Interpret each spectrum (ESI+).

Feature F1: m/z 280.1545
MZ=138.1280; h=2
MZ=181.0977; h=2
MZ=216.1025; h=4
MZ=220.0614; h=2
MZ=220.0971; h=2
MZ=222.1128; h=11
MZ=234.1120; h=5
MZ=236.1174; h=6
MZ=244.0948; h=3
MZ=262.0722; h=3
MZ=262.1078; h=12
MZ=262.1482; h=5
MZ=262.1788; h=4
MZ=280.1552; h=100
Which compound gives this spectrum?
Precursor loses C2H6O to 234.1120. Ion formula C15H22NO4+; adduct and structure open. Retention time: 2.8 min.

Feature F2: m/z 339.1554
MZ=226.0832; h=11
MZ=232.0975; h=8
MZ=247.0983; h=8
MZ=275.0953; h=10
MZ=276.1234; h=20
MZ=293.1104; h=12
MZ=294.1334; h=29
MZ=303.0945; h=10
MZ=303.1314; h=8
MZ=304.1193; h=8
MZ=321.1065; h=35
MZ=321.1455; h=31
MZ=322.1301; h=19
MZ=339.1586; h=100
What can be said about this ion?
Precursor loses NH3 to 322.1301, H2O to 321.1455, H2O + NH3 to 304.1193, CH3NO to 294.1334. Retention time: 2.8 min.

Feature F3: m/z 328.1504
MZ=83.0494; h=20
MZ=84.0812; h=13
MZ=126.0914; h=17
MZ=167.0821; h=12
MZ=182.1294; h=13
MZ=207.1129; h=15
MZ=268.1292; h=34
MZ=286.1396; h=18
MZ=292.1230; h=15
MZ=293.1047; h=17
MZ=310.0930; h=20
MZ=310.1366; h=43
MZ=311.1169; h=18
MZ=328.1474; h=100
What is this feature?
Precursor loses C2H2O to 286.1396, C2H4O2 to 268.1292. Fragments with one fitting formula: 167.0821 C8H11N2O2+, 126.0914 C7H12NO+, 84.0812 C5H10N+, 83.0494 C5H7O+. Often a marker: 84.0812 (lysine or pipecolate immonium); isomers are possible. Retention time: 2.9 min.

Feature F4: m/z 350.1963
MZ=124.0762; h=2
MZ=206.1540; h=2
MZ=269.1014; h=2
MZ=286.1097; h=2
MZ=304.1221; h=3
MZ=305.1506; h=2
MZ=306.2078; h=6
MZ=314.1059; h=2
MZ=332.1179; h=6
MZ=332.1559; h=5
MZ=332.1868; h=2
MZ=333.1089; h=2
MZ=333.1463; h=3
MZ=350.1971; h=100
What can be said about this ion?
Likely metal adduct ion. Retention time: 2.9 min.

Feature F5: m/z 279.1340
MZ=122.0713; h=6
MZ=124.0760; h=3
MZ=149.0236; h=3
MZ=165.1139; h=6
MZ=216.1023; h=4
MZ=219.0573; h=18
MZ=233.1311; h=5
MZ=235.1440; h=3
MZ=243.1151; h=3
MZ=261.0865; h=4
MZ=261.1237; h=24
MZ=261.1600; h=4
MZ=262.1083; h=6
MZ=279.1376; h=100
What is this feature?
Precursor loses NH3 to 262.1083, H2O to 261.1237, CO2 to 235.1440. Fragments with one fitting formula: 124.0760 C7H10NO+, 122.0713 C6H8N3+. Retention time: 2.9 min.

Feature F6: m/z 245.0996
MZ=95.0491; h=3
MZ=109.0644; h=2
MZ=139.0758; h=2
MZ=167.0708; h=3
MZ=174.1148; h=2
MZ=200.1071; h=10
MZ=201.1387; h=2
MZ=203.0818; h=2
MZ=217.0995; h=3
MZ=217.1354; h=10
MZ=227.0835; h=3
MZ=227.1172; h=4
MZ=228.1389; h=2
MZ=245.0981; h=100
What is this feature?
Fragments with one fitting formula: 109.0644 C7H9O+, 95.0491 C6H7O+. Retention time: 2.9 min.

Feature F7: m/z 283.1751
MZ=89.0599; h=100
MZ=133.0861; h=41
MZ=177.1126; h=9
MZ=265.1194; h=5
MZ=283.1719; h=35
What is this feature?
Likely Hexaethylene glycol, OCCOCCOCCOCCOCCOCCO (C12H26O7, [M+H]+). Likely class: Organooxygen compounds. Retention time: 2.9 min.
Candidates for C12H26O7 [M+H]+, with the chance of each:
Hexaethylene glycol, OCCOCCOCCOCCOCCOCCO 0.83
none of these 0.17

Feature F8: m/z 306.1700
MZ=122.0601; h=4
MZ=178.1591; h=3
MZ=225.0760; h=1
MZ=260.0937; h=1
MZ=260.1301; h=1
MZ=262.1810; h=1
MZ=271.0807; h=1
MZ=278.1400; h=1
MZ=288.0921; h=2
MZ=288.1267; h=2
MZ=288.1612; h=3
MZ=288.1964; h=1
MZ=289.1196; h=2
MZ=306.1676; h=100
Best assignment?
Precursor loses C2H4 to 278.1400, CO2 to 262.1810. Fragments with one fitting formula: 122.0601 C7H8NO+. Retention time: 2.9 min.

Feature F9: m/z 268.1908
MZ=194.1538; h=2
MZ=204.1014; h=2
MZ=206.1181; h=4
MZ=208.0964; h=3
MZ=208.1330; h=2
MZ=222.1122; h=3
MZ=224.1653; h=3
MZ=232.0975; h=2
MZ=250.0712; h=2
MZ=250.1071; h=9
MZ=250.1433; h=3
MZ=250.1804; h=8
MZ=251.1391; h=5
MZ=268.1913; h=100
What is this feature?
Precursor loses H2O to 250.1804. Tentative composition C15H26NO3+. Retention time: 2.9 min.

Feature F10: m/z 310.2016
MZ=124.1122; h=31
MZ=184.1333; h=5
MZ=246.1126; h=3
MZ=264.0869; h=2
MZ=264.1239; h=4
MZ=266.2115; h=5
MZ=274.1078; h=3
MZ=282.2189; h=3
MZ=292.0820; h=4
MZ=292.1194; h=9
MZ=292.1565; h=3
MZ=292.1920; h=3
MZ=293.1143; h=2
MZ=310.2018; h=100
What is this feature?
Precursor loses CO2 to 266.2115. Tentative composition C17H28NO4+. A better scan would help confirm this. Retention time: 2.9 min.

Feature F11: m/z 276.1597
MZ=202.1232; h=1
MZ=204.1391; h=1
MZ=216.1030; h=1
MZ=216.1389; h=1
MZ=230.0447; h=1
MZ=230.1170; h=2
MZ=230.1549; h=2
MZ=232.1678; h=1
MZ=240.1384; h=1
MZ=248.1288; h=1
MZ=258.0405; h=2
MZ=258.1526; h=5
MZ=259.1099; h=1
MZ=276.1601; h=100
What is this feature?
Precursor loses 2 H2O to 240.1384, CH2O2 to 230.1549, C2H6O to 230.1170, C2H4O2 to 216.1389. Tentative composition C16H22NO3+. Retention time: 3.0 min.
Candidates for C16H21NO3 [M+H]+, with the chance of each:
Annotine, CC12CC34C5CCCN3CC=CC4(O)C1CC5OC2=O 0.09
Annotinine, CC1CC23C4CCCN2CC2OC2C13C1CC4OC1=O 0.04
O=C1CC2=C(CCCN3CCC4=CCC(O)CC423)CO1 0.04
none of these 0.83

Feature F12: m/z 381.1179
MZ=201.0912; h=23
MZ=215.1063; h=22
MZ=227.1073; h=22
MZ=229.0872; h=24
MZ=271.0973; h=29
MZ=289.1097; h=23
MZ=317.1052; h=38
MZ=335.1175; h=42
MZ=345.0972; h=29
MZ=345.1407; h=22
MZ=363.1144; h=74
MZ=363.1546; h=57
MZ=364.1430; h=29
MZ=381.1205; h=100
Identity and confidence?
Precursor loses 2 H2O to 345.0972. Ion formula C18H21O9+; adduct and structure open. May be an in-source fragment. Retention time: 3.0 min.

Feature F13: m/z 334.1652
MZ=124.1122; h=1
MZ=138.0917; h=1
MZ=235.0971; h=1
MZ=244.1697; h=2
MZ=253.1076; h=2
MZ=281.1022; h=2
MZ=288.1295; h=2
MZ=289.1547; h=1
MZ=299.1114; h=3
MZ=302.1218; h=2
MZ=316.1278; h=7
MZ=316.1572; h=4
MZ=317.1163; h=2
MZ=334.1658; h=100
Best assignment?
Tentative composition C18H24NO5+. A better scan would help confirm this. Retention time: 3.0 min.

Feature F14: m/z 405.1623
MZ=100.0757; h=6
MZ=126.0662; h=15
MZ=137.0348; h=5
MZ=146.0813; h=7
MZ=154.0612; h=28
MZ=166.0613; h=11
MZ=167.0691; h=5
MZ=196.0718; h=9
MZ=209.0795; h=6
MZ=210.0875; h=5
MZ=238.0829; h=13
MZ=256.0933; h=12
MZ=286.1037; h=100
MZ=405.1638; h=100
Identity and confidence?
Fragments with one fitting formula: 154.0612 C6H8N3O2+, 146.0813 C6H12NO3+, 126.0662 C5H8N3O+, 100.0757 C5H10NO+. Retention time: 3.0 min.

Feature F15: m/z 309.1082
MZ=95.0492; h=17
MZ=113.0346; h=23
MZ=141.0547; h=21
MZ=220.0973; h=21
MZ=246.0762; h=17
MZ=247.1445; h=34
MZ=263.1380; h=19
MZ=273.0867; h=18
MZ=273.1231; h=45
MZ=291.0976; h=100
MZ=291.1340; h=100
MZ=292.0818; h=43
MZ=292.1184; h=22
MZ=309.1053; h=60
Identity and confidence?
Precursor loses NH3 to 292.0818, H2O to 291.0976, 2 H2O to 273.0867. Tentative composition C14H17N2O6+. Retention time: 3.0 min.

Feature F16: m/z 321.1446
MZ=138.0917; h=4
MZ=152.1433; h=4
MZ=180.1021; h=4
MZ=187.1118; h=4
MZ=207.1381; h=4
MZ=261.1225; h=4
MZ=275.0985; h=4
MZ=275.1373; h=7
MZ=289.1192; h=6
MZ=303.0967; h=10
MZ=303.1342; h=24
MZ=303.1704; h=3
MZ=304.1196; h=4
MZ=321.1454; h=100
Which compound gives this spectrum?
Precursor loses H2O to 303.1342, CH4O to 289.1192, C2H4O2 to 261.1225. Ion C16H21N2O5+, likely [M+H]+ of C16H20N2O5; structure open. Retention time: 3.1 min.

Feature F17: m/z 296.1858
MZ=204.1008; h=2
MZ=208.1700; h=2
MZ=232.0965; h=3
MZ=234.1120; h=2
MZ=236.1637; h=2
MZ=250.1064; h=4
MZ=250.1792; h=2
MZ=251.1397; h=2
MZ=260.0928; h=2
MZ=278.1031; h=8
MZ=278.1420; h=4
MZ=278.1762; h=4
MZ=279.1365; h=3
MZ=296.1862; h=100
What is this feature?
Precursor loses H2O to 278.1762, C2H4O2 to 236.1637. Tentative composition C16H26NO4+. Retention time: 3.1 min.

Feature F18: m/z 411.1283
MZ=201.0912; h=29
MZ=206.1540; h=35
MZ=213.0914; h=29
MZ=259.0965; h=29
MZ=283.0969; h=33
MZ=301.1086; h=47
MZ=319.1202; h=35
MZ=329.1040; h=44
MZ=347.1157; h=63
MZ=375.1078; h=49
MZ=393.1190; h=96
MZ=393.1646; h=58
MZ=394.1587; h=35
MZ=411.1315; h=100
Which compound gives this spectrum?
Precursor loses H2O to 393.1190, 2 H2O to 375.1078. Retention time: 3.1 min.

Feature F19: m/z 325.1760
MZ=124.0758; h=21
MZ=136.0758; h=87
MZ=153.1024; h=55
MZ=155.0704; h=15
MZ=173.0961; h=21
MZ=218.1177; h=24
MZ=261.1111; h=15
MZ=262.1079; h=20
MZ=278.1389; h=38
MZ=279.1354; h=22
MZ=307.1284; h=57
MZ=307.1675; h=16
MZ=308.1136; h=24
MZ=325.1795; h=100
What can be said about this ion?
Precursor loses C2H6O to 279.1354. Fragments with one fitting formula: 155.0704 C8H11O3+, 153.1024 C8H13N2O+, 136.0758 C8H10NO+, 124.0758 C7H10NO+. Often a marker: 136.0758 (tyrosine immonium); isomers are possible. Retention time: 3.1 min.

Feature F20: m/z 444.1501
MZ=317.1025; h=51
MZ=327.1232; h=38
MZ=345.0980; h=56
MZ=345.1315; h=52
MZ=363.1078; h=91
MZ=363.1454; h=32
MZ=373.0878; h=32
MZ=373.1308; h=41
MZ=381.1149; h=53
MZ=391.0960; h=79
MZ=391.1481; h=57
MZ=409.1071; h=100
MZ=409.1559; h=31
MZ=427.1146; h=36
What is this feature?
Ion formula C19H26NO11+; adduct and structure open. Retention time: 3.1 min.

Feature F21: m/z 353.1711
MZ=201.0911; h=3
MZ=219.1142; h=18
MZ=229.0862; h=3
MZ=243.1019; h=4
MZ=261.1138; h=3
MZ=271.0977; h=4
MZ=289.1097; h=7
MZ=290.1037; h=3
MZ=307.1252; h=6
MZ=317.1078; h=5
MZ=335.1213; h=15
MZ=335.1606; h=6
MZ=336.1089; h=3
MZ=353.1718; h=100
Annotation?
Precursor loses H2O to 335.1606. Tentative composition C17H25N2O6+. A better scan would help confirm this. Retention time: 3.2 min.

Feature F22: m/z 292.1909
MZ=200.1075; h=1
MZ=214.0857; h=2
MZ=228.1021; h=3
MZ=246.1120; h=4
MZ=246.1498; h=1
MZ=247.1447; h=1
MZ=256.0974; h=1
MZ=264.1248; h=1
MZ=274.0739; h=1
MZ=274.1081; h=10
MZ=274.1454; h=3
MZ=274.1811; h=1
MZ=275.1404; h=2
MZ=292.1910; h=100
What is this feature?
Precursor loses H2O to 274.1811, C2H6O to 246.1498. Tentative composition C17H26NO3+. A better scan would help confirm this. Retention time: 3.2 min.

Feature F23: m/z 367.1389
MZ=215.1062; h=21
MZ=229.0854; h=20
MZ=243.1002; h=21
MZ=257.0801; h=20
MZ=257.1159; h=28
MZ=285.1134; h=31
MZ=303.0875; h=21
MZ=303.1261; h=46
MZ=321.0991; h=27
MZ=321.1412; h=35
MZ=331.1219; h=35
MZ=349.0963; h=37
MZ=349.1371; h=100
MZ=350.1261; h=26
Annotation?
No confident match or formula. Retention time: 3.2 min.

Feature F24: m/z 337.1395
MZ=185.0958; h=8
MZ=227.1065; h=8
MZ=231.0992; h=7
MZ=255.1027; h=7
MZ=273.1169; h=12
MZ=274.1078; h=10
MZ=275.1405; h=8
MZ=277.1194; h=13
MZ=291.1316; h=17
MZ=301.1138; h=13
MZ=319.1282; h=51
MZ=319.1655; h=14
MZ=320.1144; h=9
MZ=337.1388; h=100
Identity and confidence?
Precursor loses H2O to 319.1282, C2H4O2 to 277.1194. Tentative composition C16H21N2O6+. Retention time: 3.2 min.

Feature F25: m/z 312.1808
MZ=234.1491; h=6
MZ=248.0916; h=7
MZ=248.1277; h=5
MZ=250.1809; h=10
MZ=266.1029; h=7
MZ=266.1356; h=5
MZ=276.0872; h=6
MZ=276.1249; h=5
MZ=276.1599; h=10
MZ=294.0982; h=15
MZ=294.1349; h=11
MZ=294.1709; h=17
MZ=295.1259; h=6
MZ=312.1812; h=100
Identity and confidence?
Precursor loses H2O to 294.1709, 2 H2O to 276.1599. Tentative composition C16H26NO5+. Retention time: 3.3 min.

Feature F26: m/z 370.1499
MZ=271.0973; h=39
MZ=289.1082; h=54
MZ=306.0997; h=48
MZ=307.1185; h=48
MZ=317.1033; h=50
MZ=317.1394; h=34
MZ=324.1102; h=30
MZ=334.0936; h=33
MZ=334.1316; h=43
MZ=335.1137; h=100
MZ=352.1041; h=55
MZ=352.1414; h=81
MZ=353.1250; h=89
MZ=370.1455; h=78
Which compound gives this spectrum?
Precursor loses H2O + NH3 to 335.1137. Retention time: 3.3 min.

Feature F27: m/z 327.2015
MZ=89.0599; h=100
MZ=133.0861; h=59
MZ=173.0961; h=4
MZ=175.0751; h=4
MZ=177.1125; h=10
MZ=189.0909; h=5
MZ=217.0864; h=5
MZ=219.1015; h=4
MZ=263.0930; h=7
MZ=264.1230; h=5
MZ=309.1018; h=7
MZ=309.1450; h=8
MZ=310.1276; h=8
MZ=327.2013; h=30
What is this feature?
Likely heptaethylene glycol, OCCOCCOCCOCCOCCOCCOCCO or a close isomer (C14H30O8, [M+H]+). Retention time: 3.3 min.
Candidates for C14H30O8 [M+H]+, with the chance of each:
heptaethylene glycol, OCCOCCOCCOCCOCCOCCOCCO 0.14
none of these 0.86

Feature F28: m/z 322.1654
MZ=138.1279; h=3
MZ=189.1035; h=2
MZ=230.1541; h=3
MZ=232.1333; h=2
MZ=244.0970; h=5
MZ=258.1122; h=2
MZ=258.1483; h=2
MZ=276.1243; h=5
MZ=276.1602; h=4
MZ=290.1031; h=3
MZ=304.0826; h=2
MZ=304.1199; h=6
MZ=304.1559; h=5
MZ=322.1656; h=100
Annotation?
Precursor loses H2O to 304.1559, CH2O2 to 276.1602, C2H6O to 276.1243, CH2O2 + H2O to 258.1483. Ion C17H24NO5+, likely [M+H]+ of C17H23NO5; structure open. Retention time: 3.3 min.

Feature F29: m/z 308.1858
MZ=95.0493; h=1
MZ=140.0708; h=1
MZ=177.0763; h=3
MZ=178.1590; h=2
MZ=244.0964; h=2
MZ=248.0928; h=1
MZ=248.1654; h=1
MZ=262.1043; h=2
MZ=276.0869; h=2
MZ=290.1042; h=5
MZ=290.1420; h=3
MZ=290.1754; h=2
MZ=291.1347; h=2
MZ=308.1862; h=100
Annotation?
Precursor loses H2O to 290.1754, C2H4O2 to 248.1654. Ion formula C17H26NO4+; adduct and structure open. A better scan would help confirm this. Retention time: 3.4 min.

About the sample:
Source given for the study: environmental samples
Acquired on: Q Exactive
This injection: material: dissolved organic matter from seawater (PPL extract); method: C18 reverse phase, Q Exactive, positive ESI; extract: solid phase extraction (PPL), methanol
Project: Lab ETNP 2017 and 2018
